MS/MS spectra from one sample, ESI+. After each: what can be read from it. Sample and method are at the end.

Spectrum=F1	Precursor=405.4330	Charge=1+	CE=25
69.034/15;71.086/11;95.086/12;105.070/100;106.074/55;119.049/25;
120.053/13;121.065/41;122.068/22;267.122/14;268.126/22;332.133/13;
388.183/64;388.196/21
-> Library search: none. Formula: undetermined. By mass alone: 105.070 C8H9+, 95.086 C7H11+, 71.086 C5H11+, 69.034 C4H5O+.

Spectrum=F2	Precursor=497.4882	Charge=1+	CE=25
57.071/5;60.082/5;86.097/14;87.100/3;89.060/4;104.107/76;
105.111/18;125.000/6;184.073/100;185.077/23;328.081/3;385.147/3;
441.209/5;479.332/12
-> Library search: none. Formula: undetermined. By mass alone: 104.107 C5H14NO+, 86.097 C5H12N+, 60.082 C3H10N+. Often a marker: 104.107 (choline); isomers are possible.

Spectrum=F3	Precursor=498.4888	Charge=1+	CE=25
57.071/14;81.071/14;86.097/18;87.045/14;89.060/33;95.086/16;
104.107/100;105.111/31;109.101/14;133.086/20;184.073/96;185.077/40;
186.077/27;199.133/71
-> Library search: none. Formula: undetermined. By mass alone: 109.101 C8H13+, 104.107 C5H14NO+, 95.086 C7H11+, 89.060 C4H9O2+, 87.045 C4H7O2+, 86.097 C5H12N+, 81.071 C6H9+. Often a marker: 104.107 (choline), 89.060 (polyethylene glycol unit); isomers are possible.

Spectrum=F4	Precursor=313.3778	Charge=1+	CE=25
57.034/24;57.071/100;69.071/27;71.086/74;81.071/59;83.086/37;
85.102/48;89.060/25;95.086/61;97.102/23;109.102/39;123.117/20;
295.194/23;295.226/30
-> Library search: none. Formula: undetermined. By mass alone: 109.102 C8H13+, 97.102 C7H13+, 95.086 C7H11+, 89.060 C4H9O2+, 85.102 C6H13+, 83.086 C6H11+, 81.071 C6H9+, 71.086 C5H11+, 69.071 C5H9+, 57.071 C4H9+. Often a marker: 89.060 (polyethylene glycol unit); isomers are possible.

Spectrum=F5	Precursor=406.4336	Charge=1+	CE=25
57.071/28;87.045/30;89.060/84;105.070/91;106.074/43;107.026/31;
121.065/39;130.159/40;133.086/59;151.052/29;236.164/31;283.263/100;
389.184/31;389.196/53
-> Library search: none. Formula: undetermined. By mass alone: 105.070 C8H9+, 89.060 C4H9O2+, 87.045 C4H7O2+. Often a marker: 89.060 (polyethylene glycol unit); isomers are possible.

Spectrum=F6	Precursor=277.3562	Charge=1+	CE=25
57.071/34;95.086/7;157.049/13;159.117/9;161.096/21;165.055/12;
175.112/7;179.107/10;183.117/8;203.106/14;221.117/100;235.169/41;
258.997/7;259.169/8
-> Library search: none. Formula: undetermined. By mass alone: 57.071 C4H9+.

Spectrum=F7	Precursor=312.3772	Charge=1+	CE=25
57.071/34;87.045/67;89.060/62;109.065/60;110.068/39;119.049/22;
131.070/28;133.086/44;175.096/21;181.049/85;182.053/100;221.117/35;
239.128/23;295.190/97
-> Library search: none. Formula: undetermined. By mass alone: 109.065 C7H9O+, 89.060 C4H9O2+, 87.045 C4H7O2+. Often a marker: 89.060 (polyethylene glycol unit); isomers are possible.

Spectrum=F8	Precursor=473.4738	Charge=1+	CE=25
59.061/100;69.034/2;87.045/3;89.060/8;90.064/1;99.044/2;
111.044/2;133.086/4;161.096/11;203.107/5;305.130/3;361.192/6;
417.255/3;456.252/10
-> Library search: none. Formula: undetermined. By mass alone: 89.060 C4H9O2+, 59.061 C2H7N2+.

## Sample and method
Sample origin: Mus musculus
Acquired on: Thermo Q Exactive Plus Orbitrap
Material: liver
Dose: 100 mg/kg body weight weekly
Treatment: 50 nm polystyrene nanoplastic
Time: 12 weeks
This injection: condition: 50 nm; chromatography: None (Direct infusion)
Data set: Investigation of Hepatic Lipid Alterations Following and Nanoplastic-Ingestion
